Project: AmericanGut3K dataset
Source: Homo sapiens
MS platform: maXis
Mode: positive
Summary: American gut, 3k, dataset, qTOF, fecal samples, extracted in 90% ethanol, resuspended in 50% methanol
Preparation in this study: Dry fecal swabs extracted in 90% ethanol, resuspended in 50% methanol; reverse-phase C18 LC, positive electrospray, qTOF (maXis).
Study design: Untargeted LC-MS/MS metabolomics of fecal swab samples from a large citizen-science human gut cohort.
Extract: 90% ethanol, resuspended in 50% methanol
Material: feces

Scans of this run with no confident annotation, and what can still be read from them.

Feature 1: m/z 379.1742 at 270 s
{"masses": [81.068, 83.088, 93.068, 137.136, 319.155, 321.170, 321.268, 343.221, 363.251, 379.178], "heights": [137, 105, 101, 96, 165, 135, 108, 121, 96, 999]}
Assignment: Ion formula C18H28NaO7+; adduct and structure open. This scan alone may not settle the call.

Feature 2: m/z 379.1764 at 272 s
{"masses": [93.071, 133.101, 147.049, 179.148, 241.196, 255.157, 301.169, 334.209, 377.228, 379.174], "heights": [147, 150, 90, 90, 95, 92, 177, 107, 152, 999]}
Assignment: Low-mass fragments fit 93.071 C7H9+.

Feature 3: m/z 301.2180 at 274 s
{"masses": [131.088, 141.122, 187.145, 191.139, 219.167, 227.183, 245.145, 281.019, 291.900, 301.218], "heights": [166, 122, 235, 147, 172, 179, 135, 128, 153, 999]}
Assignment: Best ion formula, uncertain: C20H29O2+. This scan alone may not settle the call. Some main peaks are unassigned, so the spectrum may be mixed.

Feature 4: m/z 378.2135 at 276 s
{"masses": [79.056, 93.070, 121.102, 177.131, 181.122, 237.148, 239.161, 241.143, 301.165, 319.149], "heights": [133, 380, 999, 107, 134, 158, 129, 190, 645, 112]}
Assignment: Best ion formula, uncertain: C17H32NO8+. This scan alone may not settle the call. Confidence 0.78.
Peak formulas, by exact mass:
- m/z 93.070 C7H9+
- m/z 121.102 C9H13+
- m/z 301.165 C15H25O6+ (C2H7NO2 lost)

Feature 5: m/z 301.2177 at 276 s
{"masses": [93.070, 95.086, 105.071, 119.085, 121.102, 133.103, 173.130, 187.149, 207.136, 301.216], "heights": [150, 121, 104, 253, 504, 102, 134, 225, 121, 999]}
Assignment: Ion formula C20H29O2+; adduct and structure open.

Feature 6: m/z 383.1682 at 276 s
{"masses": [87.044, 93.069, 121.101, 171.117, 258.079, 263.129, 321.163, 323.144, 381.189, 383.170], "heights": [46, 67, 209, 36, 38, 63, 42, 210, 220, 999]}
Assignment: Best ion formula, uncertain: C17H28NaO8+. This scan alone may not settle the call.

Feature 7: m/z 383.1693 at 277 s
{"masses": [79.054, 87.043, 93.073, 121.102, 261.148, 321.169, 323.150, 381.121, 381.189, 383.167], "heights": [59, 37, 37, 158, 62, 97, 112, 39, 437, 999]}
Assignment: Likely formula C17H28O8 ([M+Na]+, ion C17H28NaO8+). Likely class: Carboxylic acids and derivatives. Confidence 0.92.
Peak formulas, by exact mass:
- m/z 79.054 C6H7+
- m/z 121.102 C9H13+
- m/z 261.148 C14H22NaO3+
- m/z 321.169 C16H26NaO5+ (CH2O3 lost)
- m/z 383.167 precursor
Ranked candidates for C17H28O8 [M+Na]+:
- 4,6,8-triacetyloxynonan-2-yl acetate, CC(=O)OC(C)CC(CC(CC(C)OC(C)=O)OC(C)=O)OC(C)=O 0.24
- [5-acetyloxy-3,3-bis(2-acetyloxyethyl)pentyl] acetate, CC(=O)OCCC(CCOC(C)=O)(CCOC(C)=O)CCOC(C)=O 0.23
- [(2R,3R,4R,5S)-3,4,5-triacetyloxynonan-2-yl] acetate, CCCCC(OC(C)=O)C(OC(C)=O)C(OC(C)=O)C(C)OC(C)=O 0.08
- something else 0.45

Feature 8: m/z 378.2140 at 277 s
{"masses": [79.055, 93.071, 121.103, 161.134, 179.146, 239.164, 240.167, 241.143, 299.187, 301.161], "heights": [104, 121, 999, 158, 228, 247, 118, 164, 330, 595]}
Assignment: Best ion formula, uncertain: C17H32NO8+. This scan alone may not settle the call. Confidence 0.82.
Peak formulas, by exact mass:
- m/z 79.055 C6H7+
- m/z 93.071 C7H9+
- m/z 121.103 C9H13+
- m/z 161.134 C12H17+
- m/z 299.187 C16H27O5+ (CH5NO3 lost)

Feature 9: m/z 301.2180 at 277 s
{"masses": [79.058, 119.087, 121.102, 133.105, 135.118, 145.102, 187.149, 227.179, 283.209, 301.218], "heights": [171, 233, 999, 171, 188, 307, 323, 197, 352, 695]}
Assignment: Best ion formula, uncertain: C20H29O2+.

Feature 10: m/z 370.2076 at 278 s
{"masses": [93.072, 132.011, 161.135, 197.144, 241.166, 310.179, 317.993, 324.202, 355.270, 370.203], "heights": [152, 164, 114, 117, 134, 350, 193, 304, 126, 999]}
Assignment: Precursor loses CH2O2 to 324.202, C5H7NO3 to 241.166.

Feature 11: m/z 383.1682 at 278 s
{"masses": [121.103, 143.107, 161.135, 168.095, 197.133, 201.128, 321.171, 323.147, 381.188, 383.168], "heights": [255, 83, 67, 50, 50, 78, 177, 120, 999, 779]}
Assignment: Best ion formula, uncertain: C17H28NaO8+.

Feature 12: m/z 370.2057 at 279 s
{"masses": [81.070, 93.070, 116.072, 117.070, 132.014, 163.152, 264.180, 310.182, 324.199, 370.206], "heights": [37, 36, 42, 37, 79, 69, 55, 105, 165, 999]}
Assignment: Best ion formula, uncertain: C19H32NO4S+. This scan alone may not settle the call.

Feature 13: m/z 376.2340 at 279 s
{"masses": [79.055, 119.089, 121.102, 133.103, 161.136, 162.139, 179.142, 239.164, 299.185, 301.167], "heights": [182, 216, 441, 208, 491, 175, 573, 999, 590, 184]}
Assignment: Ion formula C18H34NO7+; adduct and structure open. This scan alone may not settle the call.

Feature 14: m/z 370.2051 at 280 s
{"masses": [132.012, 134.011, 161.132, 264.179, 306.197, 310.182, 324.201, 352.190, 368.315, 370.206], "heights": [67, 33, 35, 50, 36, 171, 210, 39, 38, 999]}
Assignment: Best ion formula, uncertain: C19H32NO4S+. This scan alone may not settle the call.

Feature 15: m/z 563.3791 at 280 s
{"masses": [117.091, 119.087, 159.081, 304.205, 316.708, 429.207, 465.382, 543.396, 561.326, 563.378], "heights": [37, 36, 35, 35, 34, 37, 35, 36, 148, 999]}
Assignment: Ion formula C27H56NaO10+; adduct and structure open. Another ion of the same compound would help confirm this.
